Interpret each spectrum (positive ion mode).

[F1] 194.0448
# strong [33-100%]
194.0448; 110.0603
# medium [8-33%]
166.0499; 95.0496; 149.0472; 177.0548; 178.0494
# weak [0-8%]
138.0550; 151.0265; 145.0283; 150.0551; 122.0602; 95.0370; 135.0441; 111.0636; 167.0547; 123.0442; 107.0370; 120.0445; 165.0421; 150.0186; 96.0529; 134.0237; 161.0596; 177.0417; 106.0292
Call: Precursor loses CO to 166.0499, CO2 to 150.0551. The ion is C9H8NO4+. (p = 1.00). It comes off at 2.5 min.
Chance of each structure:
DIMBOA, COc1ccc2c(c1)OC(O)C(=O)N2O as [M+H-H2O]+ 0.30
COc1ccc2c(c1)N(O)C(=O)C2=O as [M+H]+ 0.05
none of these 0.65

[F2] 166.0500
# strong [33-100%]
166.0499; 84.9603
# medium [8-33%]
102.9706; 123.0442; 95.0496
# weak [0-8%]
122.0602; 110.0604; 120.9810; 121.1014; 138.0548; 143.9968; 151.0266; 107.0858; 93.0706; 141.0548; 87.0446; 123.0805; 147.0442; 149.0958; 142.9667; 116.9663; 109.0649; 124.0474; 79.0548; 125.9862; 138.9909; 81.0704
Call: Precursor loses HNCO to 123.0442, CO2 to 122.0602. The ion is C8H8NO3+. May be an in-source fragment. It comes off at 2.5 min.

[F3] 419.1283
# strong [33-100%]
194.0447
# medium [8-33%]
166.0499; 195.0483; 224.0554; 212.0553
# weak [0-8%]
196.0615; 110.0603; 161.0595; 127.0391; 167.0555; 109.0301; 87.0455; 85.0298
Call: Ion formula probably C16H23N2O11+. (p = 0.62). It comes off at 2.4 min.

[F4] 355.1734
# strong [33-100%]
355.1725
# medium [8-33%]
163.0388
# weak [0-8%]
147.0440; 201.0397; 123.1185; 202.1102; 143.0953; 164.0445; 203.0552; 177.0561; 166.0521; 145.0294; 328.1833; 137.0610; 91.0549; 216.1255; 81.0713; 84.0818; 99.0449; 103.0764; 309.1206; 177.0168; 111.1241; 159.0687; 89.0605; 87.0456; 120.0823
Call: Ion C16H28NaO7+, likely [M+Na]+ of C16H28O7; structure open. This scan alone may not settle the call. (p = 0.92). It comes off at 2.4 min.

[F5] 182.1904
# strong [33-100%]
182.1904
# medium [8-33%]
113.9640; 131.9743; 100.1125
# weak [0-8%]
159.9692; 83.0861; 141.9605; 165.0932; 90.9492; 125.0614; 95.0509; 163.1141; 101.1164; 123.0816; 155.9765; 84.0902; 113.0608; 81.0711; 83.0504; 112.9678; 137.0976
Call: The ion is C12H24N+. It comes off at 2.5 min.

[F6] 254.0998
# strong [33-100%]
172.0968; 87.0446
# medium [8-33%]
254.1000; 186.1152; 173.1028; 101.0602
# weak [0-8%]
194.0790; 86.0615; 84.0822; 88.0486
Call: [M+Na]+ of C10H17NO5; best candidate, uncertain: 2-[acetyl(2-acetyloxyethyl)amino]ethyl acetate, CC(=O)OCCN(CCOC(C)=O)C(C)=O. Class: Carboxylic acids and derivatives. (p = 0.65). It comes off at 2.5 min.
Chance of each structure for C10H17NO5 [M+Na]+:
2-[acetyl(2-acetyloxyethyl)amino]ethyl acetate, CC(=O)OCCN(CCOC(C)=O)C(C)=O 0.65
none of these 0.35

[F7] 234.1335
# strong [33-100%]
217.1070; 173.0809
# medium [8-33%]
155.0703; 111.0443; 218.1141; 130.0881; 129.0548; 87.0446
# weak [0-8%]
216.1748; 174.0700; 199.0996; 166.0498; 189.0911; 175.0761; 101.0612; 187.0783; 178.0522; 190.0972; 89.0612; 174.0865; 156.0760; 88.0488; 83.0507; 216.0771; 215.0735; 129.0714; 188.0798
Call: Precursor loses NH3 to 217.1070. Tentatively Lactone G (AA-DEG), O=C1CCCCC(=O)OCCOCCO1 or a related isomer (C10H16O5, [M+NH4]+). This scan alone may not settle the call. (p = 0.51). It comes off at 2.4 min.
Chance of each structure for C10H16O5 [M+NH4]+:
Lactone G (AA-DEG), O=C1CCCCC(=O)OCCOCCO1 0.27
9,10-dimethyl-1,4,7-trioxacycloundecane-8,11-dione, CC1C(=O)OCCOCCOC(=O)C1C 0.03
none of these 0.70

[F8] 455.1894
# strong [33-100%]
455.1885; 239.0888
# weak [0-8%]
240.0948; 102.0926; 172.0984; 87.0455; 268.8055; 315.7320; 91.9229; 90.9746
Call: [2M+Na]+ of C10H16O5; best candidate, uncertain: Lactone G (AA-DEG), O=C1CCCCC(=O)OCCOCCO1. Another ion of the same compound would help confirm this. (p = 0.58). It comes off at 2.4 min.

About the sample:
Organism: Zea mays
Instrument: Q-Exactive
Method: Q-Exactive LC-MS/MS
Health: infected
Title: 3D-Maize I
Keywords: Maize, Metabolomics, LC-MS/MS
Repository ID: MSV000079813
